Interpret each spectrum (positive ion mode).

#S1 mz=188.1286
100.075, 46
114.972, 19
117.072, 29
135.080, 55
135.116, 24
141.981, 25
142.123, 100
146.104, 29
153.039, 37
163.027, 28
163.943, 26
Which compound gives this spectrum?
Likely formula C9H17NO3 ([M+H]+, ion C9H18NO3+). RT = 45 s

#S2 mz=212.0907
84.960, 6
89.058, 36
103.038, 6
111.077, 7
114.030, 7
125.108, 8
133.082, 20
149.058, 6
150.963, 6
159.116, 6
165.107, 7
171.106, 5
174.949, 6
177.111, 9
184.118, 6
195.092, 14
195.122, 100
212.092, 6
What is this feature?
Small ions: 103.038 C4H7O3+. No confident formula. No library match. RT = 96 s

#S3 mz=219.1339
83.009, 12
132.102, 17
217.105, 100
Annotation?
Best ion formula, uncertain: C9H19N2O4+. RT = 99 s

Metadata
Organism or sample type: Homo sapiens
Instrument: maXis
Study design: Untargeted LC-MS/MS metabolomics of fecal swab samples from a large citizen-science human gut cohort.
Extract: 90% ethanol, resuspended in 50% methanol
Material: feces
Study: AmericanGut3K dataset
